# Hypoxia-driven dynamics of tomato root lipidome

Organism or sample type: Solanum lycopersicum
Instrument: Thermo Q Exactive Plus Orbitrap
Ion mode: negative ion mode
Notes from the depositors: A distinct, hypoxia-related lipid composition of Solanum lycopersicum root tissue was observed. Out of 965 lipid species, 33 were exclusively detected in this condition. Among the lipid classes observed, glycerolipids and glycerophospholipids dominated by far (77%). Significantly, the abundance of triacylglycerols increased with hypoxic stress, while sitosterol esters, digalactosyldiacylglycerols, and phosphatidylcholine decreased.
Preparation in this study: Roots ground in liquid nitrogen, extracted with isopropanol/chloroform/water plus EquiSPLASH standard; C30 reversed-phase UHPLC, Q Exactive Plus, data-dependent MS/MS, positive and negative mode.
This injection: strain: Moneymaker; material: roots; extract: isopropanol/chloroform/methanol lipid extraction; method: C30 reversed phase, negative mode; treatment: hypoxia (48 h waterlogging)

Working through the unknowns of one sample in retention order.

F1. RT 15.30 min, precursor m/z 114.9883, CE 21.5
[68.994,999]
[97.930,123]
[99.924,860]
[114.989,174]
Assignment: Reads as inorganic or metal-containing ion. This scan alone may not settle the call. The spectrum may be mixed.

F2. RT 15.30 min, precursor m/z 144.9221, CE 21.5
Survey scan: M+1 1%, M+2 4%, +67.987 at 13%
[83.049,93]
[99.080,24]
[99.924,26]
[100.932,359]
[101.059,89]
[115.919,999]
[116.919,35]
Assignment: Reads as inorganic or metal-containing ion.

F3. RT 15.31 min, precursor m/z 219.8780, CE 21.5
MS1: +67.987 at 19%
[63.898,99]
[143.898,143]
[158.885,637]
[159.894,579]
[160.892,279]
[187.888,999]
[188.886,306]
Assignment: Reads as inorganic or metal-containing ion.

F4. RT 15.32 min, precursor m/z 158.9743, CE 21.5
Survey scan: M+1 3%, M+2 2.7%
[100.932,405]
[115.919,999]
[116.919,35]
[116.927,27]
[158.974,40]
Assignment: Reads as inorganic or metal-containing ion.

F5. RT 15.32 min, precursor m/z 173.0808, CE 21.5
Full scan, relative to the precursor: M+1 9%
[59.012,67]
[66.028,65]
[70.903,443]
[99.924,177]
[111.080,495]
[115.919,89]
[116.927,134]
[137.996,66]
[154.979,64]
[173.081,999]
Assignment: Reads as inorganic or metal-containing ion. This scan alone may not settle the call.

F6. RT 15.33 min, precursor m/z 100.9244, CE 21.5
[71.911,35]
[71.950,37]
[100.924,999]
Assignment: Reads as inorganic or metal-containing ion. This scan alone may not settle the call. The spectrum may be mixed.

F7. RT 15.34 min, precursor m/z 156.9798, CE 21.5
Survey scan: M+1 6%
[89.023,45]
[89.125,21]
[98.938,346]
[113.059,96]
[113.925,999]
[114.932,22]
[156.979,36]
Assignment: Reads as inorganic or metal-containing ion.

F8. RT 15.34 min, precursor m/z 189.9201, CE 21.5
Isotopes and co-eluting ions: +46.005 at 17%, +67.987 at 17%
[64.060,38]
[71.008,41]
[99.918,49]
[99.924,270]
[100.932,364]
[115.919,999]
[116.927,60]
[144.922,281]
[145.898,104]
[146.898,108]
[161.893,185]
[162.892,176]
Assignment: Reads as inorganic or metal-containing ion.

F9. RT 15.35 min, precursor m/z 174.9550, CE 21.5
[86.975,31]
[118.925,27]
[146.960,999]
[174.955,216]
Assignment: Reads as inorganic or metal-containing ion. This scan alone may not settle the call.

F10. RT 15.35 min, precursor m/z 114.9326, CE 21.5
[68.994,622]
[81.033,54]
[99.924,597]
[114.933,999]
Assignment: Reads as inorganic or metal-containing ion. This scan alone may not settle the call. The spectrum may be mixed.

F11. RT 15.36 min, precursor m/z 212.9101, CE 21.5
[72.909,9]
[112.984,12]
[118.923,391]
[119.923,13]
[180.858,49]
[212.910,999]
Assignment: Reads as inorganic or metal-containing ion.

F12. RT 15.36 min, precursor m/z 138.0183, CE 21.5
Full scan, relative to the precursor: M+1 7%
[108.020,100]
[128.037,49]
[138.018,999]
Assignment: Reads as inorganic or metal-containing ion. This scan alone may not settle the call.

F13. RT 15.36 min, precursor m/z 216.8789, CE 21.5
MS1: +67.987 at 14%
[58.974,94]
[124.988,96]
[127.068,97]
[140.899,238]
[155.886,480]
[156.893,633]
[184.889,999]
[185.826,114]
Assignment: Reads as inorganic or metal-containing ion.

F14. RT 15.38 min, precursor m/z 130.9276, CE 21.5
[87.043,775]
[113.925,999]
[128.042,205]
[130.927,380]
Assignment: Reads as inorganic or metal-containing ion. This scan alone may not settle the call. The spectrum may be mixed.

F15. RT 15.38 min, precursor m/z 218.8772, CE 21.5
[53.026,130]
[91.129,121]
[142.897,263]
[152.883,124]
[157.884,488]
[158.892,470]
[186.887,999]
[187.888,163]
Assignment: Reads as inorganic or metal-containing ion.

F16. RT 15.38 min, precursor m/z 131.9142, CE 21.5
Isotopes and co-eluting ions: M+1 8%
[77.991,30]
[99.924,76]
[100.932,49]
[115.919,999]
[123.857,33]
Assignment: Reads as inorganic or metal-containing ion. This scan alone may not settle the call.

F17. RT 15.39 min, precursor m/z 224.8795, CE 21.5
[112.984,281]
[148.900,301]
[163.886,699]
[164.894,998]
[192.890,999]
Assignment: Reads as inorganic or metal-containing ion.

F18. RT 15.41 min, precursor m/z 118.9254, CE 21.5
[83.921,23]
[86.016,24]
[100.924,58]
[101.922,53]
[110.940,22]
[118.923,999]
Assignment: Reads as inorganic or metal-containing ion. The spectrum may be mixed.

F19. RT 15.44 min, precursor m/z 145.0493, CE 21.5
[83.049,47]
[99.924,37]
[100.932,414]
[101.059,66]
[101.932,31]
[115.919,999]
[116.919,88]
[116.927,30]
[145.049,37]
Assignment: Reads as inorganic or metal-containing ion. The spectrum may be mixed.

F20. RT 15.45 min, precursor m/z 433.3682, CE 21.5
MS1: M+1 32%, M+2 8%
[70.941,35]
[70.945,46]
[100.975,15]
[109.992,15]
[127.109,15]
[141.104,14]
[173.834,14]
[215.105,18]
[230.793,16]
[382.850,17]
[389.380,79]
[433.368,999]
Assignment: Tentative composition C28H49O3-.

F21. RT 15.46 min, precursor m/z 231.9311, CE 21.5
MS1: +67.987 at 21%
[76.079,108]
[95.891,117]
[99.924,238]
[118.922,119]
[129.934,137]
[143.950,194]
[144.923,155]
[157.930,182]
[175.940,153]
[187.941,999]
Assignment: Reads as inorganic or metal-containing ion.

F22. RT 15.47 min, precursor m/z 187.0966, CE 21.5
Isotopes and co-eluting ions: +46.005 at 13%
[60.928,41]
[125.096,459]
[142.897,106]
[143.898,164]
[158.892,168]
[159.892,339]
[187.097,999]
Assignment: Reads as inorganic or metal-containing ion. This scan alone may not settle the call.

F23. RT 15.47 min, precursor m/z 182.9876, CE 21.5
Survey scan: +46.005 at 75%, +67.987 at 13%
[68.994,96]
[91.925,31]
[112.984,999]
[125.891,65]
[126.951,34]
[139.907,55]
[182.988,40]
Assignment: Reads as inorganic or metal-containing ion. This scan alone may not settle the call.

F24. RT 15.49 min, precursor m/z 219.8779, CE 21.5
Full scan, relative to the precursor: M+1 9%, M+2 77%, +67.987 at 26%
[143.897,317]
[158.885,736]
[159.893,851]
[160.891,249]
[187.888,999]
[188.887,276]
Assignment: Reads as inorganic or metal-containing ion.

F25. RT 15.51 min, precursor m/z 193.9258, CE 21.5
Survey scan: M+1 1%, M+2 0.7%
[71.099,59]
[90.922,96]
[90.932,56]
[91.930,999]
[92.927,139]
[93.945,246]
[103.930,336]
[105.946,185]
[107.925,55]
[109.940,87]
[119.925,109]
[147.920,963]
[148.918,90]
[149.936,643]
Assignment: Reads as inorganic or metal-containing ion.

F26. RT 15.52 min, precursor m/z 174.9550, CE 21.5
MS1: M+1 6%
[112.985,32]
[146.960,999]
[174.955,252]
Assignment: Tentative composition C4ClN2O4-.
Structure candidates for C4HClN2O4 [M-H]-, most likely first: 1-chloro-1,3-diazinane-2,4,5,6-tetrone, O=C1NC(=O)N(Cl)C(=O)C1=O: 0.13; O=C1NC(=O)C(=O)N(Cl)C1=O (in silico): 0.09; other: 0.78

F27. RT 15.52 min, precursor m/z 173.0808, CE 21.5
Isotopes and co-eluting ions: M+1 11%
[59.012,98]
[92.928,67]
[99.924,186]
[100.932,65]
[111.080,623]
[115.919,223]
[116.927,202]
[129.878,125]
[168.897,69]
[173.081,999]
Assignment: Reads as inorganic or metal-containing ion. This scan alone may not settle the call.

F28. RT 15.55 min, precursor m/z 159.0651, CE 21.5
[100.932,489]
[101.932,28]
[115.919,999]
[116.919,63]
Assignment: Reads as inorganic or metal-containing ion. The spectrum may be mixed.

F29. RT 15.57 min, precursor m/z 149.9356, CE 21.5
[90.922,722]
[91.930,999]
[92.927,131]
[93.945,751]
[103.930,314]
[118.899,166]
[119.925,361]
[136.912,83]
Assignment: Reads as inorganic or metal-containing ion.
